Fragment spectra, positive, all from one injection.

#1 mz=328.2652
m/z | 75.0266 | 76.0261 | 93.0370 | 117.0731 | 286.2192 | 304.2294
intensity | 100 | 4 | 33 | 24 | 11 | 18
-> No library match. Formula candidates: C19H38NOS+, score 0.43. Losses from the precursor: C3H6 to 286.2192. Observed at 815 s.

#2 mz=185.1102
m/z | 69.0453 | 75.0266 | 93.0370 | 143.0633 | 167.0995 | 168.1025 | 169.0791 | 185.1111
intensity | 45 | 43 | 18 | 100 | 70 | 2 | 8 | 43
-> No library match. No confident formula. Losses from the precursor: H2O to 167.0995, C3H6 to 143.0633. Fragments with one fitting formula: 69.0453 C3H5N2+. Observed at 815 s.

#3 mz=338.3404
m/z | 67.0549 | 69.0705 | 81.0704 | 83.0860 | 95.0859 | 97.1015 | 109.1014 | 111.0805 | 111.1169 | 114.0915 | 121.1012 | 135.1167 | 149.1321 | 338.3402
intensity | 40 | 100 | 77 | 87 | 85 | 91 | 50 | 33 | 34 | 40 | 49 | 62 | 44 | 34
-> Ion C22H44NO+, likely [M+H]+ of C22H43NO; structure open. Class: Fatty Acyls. Observed at 838 s.
Peak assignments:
  m/z 67.0549 C5H7+
  m/z 69.0705 C5H9+
  m/z 81.0704 C6H9+
  m/z 83.0860 C6H11+
  m/z 95.0859 C7H11+
  m/z 97.1015 C7H13+
  m/z 109.1014 C8H13+
  m/z 111.0805 C7H11O+
  m/z 111.1169 C8H15+
  m/z 114.0915 C6H12NO+
  m/z 121.1012 C9H13+
  m/z 135.1167 C10H15+
  m/z 149.1321 C11H17+
  m/z 338.3402 precursor

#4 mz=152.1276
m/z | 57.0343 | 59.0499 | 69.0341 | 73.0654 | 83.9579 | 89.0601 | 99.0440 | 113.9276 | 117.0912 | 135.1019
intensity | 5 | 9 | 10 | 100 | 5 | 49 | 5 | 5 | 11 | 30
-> Likely 2-(2-Ethoxyethoxy)ethanol, CCOCCOCCO (C6H14O3, [M+NH4]+). Observed at 833 s.
Peak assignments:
  m/z 57.0343 C3H5O+ loss of C3H13NO2
  m/z 59.0499 C3H7O+ loss of C3H11NO2
  m/z 69.0341 C4H5O+ loss of C2H13NO2
  m/z 73.0654 C4H9O+ (*CCOCC)
  m/z 89.0601 C4H9O2+ loss of C2H9NO
  m/z 117.0912 C6H13O2+ loss of H2O + NH3
  m/z 135.1019 C6H15O3+ loss of NH3
Ranked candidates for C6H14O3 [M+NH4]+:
  2-(2-Ethoxyethoxy)ethanol, CCOCCOCCO: 0.80
  other: 0.20

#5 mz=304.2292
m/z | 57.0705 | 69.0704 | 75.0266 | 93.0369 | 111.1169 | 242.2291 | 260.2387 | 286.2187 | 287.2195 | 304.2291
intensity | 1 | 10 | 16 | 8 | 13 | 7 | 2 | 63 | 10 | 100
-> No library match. Formula candidates: C16H34NO2S+, score 0.57. Top candidate: [M+H]+ of C16H33NO2S. Under C16H34NO2S+: assigned ions: 286.2187 C16H32NOS+, 111.1169 C8H15+, 93.0369 C3H9OS+, 75.0266 C3H7S+, 69.0704 C5H9+. Losses from the precursor: H2O to 286.2187. Observed at 830 s.

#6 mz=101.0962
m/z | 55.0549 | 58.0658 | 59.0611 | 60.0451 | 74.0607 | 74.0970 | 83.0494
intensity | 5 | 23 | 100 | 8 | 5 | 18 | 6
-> Best ion formula, uncertain: C6H13O+. This scan alone may not settle the call. Some main peaks are unassigned, so the spectrum may be mixed. Observed at 834 s.

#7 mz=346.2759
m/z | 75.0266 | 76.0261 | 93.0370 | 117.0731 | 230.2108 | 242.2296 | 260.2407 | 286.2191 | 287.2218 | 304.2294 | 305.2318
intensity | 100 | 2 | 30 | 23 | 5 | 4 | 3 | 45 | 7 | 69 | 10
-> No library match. Formula candidates: C19H40NO2S+, score 0.17. Losses from the precursor: C3H6 to 304.2294. Observed at 819 s.

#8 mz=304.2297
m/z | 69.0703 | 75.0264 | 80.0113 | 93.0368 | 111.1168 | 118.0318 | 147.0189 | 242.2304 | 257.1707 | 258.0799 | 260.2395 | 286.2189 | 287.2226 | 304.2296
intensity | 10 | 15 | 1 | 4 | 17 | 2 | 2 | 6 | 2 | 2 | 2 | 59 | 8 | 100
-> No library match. Formula candidates: C16H34NO2S+, score 0.52. Top candidate: [M+H]+ of C16H33NO2S. Under C16H34NO2S+: fragment formulas: 286.2189 C16H32NOS+, 260.2395 C15H34NS+, 111.1168 C8H15+, 93.0368 C3H9OS+, 75.0264 C3H7S+, 69.0703 C5H9+. Losses from the precursor: H2O to 286.2189. Observed at 819 s.

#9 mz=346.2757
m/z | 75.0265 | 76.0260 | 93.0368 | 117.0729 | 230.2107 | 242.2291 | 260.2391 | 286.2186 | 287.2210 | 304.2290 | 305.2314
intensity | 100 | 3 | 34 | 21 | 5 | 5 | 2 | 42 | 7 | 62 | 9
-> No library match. Formula candidates: C19H40NO2S+, score 0.13. Losses from the precursor: C3H6 to 304.2290. Observed at 840 s.

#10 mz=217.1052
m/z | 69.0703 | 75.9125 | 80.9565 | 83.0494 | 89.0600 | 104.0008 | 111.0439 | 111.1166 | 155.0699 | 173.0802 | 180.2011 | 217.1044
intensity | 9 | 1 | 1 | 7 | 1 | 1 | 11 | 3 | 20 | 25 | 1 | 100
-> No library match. No confident formula. Fragments with one fitting formula: 111.1166 C8H15+, 111.0439 C6H7O2+, 89.0600 C4H9O2+. Observed at 849 s.

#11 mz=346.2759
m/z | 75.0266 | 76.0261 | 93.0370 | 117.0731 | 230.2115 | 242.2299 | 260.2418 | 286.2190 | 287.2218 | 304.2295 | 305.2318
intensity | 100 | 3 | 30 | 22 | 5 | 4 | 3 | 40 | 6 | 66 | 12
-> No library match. Formula candidates: C19H40NO2S+, score 0.21. Losses from the precursor: C3H6 to 304.2295. Observed at 808 s.

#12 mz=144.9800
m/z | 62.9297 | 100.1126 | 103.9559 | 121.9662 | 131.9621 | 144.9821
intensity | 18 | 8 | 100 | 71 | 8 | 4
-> Reads as inorganic or metal-containing ion. Observed at 826 s.

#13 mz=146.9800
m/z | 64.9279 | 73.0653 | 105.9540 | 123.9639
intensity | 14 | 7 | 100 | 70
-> Reads as inorganic or metal-containing ion. Observed at 805 s.

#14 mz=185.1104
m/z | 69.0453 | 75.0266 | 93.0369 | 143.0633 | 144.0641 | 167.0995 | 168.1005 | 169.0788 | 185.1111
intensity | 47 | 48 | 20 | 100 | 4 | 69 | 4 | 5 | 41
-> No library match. No confident formula. Losses from the precursor: H2O to 167.0995, C3H6 to 143.0633. Fragments with one fitting formula: 69.0453 C3H5N2+. Observed at 836 s.

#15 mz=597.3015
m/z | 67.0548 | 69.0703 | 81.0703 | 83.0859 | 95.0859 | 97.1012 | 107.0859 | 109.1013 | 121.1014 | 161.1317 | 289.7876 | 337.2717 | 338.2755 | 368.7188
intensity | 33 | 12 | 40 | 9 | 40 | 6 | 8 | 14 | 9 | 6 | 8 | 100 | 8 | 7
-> Composition C27H50O12P+; not identified further. Class: Glycerophospholipids. Observed at 848 s.
Peak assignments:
  m/z 67.0548 C5H7+
  m/z 69.0703 C5H9+
  m/z 81.0703 C6H9+
  m/z 83.0859 C6H11+
  m/z 95.0859 C7H11+
  m/z 97.1012 C7H13+
  m/z 107.0859 C8H11+
  m/z 109.1013 C8H13+
  m/z 121.1014 C9H13+
  m/z 161.1317 C12H17+

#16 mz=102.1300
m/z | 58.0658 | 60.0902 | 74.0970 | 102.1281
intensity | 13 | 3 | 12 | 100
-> Ion C6H16N+, likely [M+H]+ of C6H15N; structure open. Class: Organonitrogen compounds. Observed at 820 s.
Peak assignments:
  m/z 58.0658 C3H8N+ loss of C3H8
  m/z 74.0970 C4H12N+ loss of C2H4
  m/z 102.1281 precursor
Ranked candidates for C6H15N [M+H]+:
  Triethylamine, CCN(CC)CC: 0.14
  hexylamine, CCCCCCN: 0.11
  other: 0.75

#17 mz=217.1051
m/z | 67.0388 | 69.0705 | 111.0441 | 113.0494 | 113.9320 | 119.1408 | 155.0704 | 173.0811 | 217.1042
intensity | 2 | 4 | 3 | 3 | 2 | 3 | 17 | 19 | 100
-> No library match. No confident formula. Fragments with one fitting formula: 111.0441 C6H7O2+. Observed at 828 s.

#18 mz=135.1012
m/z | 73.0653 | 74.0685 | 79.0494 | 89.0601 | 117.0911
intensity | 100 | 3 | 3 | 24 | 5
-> Likely 2-(2-Ethoxyethoxy)ethanol, CCOCCOCCO (C6H14O3, [M+H]+). Class: Organooxygen compounds. Observed at 835 s.
Peak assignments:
  m/z 73.0653 C4H9O+ (*CCOCC)
  m/z 89.0601 C4H9O2+ loss of C2H6O
  m/z 117.0911 C6H13O2+ loss of H2O
Ranked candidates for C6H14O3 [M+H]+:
  2-(2-Ethoxyethoxy)ethanol, CCOCCOCCO: 0.80
  other: 0.20

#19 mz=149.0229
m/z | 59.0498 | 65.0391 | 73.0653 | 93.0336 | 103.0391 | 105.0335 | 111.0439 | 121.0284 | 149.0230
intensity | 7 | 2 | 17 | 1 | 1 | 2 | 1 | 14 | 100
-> Composition C8H5O3+; not identified further. Observed at 847 s.

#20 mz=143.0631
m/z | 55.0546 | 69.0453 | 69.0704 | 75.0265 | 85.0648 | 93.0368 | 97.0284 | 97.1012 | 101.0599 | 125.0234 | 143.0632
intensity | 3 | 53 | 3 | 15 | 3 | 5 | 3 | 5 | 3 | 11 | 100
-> Ion C6H11N2S+, likely [M+H]+ of C6H10N2S; structure open. This scan alone may not settle the call. Observed at 847 s.
Peak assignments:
  m/z 55.0546 C4H7+ loss of C2H4N2S
  m/z 69.0453 C3H5N2+ loss of C3H6S
  m/z 69.0704 C5H9+ loss of CH2N2S
  m/z 75.0265 C3H7S+ loss of C3H4N2
  m/z 143.0632 precursor
Ranked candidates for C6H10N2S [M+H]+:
  3-imidazol-1-ylpropane-1-thiol, SCCCn1ccnc1: 0.43
  1-imidazol-1-ylpropane-2-thiol, CC(S)Cn1ccnc1: 0.03
  other: 0.54

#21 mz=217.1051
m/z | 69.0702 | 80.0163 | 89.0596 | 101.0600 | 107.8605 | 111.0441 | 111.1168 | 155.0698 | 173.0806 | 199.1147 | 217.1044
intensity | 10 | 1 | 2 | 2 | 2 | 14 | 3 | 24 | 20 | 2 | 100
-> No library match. No confident formula. Fragments with one fitting formula: 111.1168 C8H15+, 111.0441 C6H7O2+, 89.0596 C4H9O2+. Observed at 838 s.

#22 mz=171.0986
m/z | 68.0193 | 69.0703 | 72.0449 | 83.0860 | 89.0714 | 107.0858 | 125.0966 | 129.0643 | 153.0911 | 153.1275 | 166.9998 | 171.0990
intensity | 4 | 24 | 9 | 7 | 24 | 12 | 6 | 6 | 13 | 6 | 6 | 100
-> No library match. No confident formula. Observed at 842 s.

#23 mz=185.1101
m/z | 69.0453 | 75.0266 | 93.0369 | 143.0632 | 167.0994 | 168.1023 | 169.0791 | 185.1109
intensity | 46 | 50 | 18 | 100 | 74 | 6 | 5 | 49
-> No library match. No confident formula. Losses from the precursor: H2O to 167.0994, C3H6 to 143.0632. Fragments with one fitting formula: 69.0453 C3H5N2+. Observed at 826 s.

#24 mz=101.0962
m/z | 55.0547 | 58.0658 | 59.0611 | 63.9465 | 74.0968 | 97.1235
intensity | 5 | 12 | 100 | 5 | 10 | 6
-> Best ion formula, uncertain: C6H13O+. This scan alone may not settle the call. Some main peaks are unassigned, so the spectrum may be mixed. Observed at 822 s.

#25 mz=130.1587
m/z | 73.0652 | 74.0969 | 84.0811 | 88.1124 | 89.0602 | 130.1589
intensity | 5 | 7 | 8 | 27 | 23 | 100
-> Composition C8H20N+; not identified further. Observed at 828 s.

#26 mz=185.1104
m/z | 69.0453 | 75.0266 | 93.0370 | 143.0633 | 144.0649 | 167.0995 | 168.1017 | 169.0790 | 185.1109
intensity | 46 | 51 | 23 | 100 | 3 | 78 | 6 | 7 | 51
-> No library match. No confident formula. Losses from the precursor: H2O to 167.0995, C3H6 to 143.0633. Fragments with one fitting formula: 69.0453 C3H5N2+. Observed at 805 s.

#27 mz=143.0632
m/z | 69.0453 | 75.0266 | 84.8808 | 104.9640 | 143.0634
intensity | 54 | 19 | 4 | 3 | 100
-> Ion C6H11N2S+, likely [M+H]+ of C6H10N2S; structure open. Observed at 825 s.
Peak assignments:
  m/z 69.0453 C3H5N2+ loss of C3H6S
  m/z 75.0266 C3H7S+ loss of C3H4N2
  m/z 143.0634 precursor
Ranked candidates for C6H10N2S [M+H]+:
  3-imidazol-1-ylpropane-1-thiol, SCCCn1ccnc1: 0.26
  2-pyrazol-1-ylpropane-2-thiol, CC(C)(S)n1cccn1: 0.06
  1-imidazol-1-ylpropane-2-thiol, CC(S)Cn1ccnc1: 0.05
  other: 0.63

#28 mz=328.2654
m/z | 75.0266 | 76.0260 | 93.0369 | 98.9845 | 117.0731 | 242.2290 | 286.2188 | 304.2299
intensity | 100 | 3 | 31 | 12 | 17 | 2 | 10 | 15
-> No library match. Formula candidates: C19H38NOS+, score 0.43. Observed at 846 s.

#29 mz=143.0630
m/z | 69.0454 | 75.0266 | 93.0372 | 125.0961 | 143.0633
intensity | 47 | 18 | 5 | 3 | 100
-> Ion C6H11N2S+, likely [M+H]+ of C6H10N2S; structure open. This scan alone may not settle the call. Observed at 814 s.
Peak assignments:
  m/z 69.0454 C3H5N2+ loss of C3H6S
  m/z 75.0266 C3H7S+ loss of C3H4N2
  m/z 143.0633 precursor
Ranked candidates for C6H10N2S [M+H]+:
  3-imidazol-1-ylpropane-1-thiol, SCCCn1ccnc1: 0.39
  other: 0.61

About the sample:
Organisms in the study include: Bacteria, Fungi
MS platform: Q Exactive Plus
Sample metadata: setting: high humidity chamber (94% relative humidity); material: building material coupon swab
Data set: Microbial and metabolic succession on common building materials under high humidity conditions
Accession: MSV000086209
